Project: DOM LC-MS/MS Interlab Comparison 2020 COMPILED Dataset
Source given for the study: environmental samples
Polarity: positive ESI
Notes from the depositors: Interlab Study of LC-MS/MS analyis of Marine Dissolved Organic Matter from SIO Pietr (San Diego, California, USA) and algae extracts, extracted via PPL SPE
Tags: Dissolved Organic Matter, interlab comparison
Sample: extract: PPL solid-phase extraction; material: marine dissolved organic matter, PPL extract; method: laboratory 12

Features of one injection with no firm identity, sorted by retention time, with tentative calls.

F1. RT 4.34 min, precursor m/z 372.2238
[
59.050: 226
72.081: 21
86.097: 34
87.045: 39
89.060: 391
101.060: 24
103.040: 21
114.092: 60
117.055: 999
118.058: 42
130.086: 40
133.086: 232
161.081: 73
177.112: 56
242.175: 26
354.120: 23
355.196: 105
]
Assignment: Likely COC(=O)COCCOCCOCCOCCOCCOCCO (C15H30O9, [M+NH4]+). Class: Carboxylic acids and derivatives.
Structure candidates for C15H30O9 [M+NH4]+, most likely first: COC(=O)COCCOCCOCCOCCOCCOCCO (0.71); O=C(O)CCOCCOCCOCCOCCOCCOCCO (0.05); not listed (0.24)
Peak assignments: 59.050: C3H7O+; 89.060: C4H9O2+ (*CCOCCO); 117.055: C5H9O3+; 161.081: C7H13O4+; 177.112: C8H17O4+ (*CCOCCOCCOCCO); 355.196: C15H31O9+ (NH3 lost)

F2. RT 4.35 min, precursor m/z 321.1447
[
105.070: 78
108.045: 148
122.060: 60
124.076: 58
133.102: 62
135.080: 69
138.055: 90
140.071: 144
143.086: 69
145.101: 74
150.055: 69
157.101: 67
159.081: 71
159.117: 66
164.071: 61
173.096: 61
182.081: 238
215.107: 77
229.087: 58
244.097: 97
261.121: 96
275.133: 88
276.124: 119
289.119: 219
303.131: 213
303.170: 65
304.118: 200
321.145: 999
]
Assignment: Ion formula C16H21N2O5+; adduct and structure open. This scan alone may not settle the call.
Peak assignments: 105.070: C8H9+; 108.045: C6H6NO+; 122.060: C7H8NO+; 124.076: C7H10NO+; 135.080: C9H11O+; 138.055: C7H8NO2+; 140.071: C7H10NO2+; 143.086: C11H11+; 145.101: C11H13+; 150.055: C8H8NO2+; 157.101: C12H13+; 159.081: C11H11O+; 159.117: C12H15+; 164.071: C9H10NO2+; 173.096: C12H13O+; 182.081: C9H12NO3+; 215.107: C14H15O2+; 229.087: C14H13O3+ (C2H8N2O2 lost); 244.097: C14H14NO3+ (C2H7NO2 lost); 276.124: C15H18NO4+ (CH3NO lost); 289.119: C15H17N2O4+ (CH4O lost); 304.118: C16H18NO5+ (NH3 lost); 321.145: C16H21N2O5+ (precursor)

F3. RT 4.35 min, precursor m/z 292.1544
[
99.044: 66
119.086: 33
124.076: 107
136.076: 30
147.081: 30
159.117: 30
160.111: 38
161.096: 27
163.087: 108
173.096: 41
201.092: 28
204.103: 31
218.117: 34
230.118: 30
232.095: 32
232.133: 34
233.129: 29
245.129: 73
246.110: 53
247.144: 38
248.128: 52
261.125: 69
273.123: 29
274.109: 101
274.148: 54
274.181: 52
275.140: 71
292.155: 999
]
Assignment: Ion formula C16H22NO4+; adduct and structure open. This scan alone may not settle the call.

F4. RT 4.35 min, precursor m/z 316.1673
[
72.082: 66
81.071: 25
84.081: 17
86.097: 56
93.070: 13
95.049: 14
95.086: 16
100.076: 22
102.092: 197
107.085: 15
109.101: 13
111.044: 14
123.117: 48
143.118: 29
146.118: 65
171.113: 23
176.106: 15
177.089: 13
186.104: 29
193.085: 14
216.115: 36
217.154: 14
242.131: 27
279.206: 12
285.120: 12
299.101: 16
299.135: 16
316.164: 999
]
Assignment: Low-mass fragments fit 171.113 C8H15N2O2+, 146.118 C7H16NO2+, 143.118 C7H15N2O+, 123.117 C9H15+, 109.101 C8H13+, 107.085 C8H11+, 102.092 C5H12NO+, 100.076 C5H10NO+, 95.086 C7H11+, 95.049 C6H7O+, 93.070 C7H9+, 86.097 C5H12N+, 84.081 C5H10N+, 81.071 C6H9+.

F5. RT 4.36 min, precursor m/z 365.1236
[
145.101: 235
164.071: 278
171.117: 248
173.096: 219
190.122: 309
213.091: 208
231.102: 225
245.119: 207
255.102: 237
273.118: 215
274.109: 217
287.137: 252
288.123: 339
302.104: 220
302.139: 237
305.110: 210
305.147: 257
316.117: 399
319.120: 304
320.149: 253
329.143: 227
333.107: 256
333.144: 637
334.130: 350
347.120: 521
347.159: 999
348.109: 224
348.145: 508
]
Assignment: Precursor loses CH2O2 to 319.120. Low-mass fragments fit 171.117 C13H15+, 145.101 C11H13+.

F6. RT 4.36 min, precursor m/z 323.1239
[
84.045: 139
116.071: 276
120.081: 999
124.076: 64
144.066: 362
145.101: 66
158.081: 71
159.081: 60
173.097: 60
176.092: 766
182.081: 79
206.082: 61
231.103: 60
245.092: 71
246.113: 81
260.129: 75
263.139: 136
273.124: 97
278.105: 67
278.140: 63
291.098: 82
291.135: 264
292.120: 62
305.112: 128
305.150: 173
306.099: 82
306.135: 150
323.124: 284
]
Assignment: Ion C15H19N2O6+, likely [M+H]+ of C15H18N2O6; structure open. Class: Carboxylic acids and derivatives.
Peak assignments: 84.045: C4H6NO+; 116.071: C5H10NO2+; 120.081: C8H10N+; 124.076: C7H10NO+; 144.066: C6H10NO3+; 145.101: C11H13+; 158.081: C7H12NO3+; 159.081: C11H11O+; 173.097: C12H13O+; 176.092: C7H14NO4+; 182.081: C9H12NO3+; 206.082: C11H12NO3+; 231.103: C14H15O3+ (CH4N2O3 lost); 245.092: C13H13N2O3+ (C2H6O3 lost); 246.113: C14H16NO3+ (CH3NO3 lost); 291.098: C14H15N2O5+ (CH4O lost); 306.099: C15H16NO6+ (NH3 lost); 323.124: C15H19N2O6+ (precursor)

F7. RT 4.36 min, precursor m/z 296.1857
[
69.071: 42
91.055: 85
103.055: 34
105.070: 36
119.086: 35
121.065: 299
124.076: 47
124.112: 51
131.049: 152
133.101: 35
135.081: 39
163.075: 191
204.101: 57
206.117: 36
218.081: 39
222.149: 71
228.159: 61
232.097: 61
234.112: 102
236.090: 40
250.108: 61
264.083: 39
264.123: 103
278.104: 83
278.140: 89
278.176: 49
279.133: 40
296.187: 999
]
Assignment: Ion C16H26NO4+, likely [M+H]+ of C16H25NO4; structure open.
Peak assignments: 69.071: C5H9+; 91.055: C7H7+; 103.055: C8H7+; 105.070: C8H9+; 119.086: C9H11+; 121.065: C8H9O+; 124.076: C7H10NO+; 124.112: C8H14N+; 131.049: C9H7O+; 135.081: C9H11O+; 163.075: C10H11O2+; 222.149: C13H20NO2+ (C3H6O2 lost); 234.112: C13H16NO3+ (C3H10O lost); 278.176: C16H24NO3+ (H2O lost); 296.187: C16H26NO4+ (precursor)

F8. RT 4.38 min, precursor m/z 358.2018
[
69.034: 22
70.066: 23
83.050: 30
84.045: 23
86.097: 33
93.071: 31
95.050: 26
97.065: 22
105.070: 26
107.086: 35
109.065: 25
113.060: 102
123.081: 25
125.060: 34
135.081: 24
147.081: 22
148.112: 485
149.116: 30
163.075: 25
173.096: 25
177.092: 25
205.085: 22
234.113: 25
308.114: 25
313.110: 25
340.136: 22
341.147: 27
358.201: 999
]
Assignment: Ion formula probably C21H28NO4+.
Peak assignments: 69.034: C4H5O+; 70.066: C4H8N+; 83.050: C5H7O+; 84.045: C4H6NO+; 86.097: C5H12N+; 93.071: C7H9+; 95.050: C6H7O+; 97.065: C6H9O+; 105.070: C8H9+; 107.086: C8H11+; 109.065: C7H9O+; 113.060: C6H9O2+; 125.060: C7H9O2+; 135.081: C9H11O+; 147.081: C10H11O+; 148.112: C10H14N+; 173.096: C12H13O+; 177.092: C11H13O2+; 234.113: C13H16NO3+; 358.201: C21H28NO4+ (precursor)
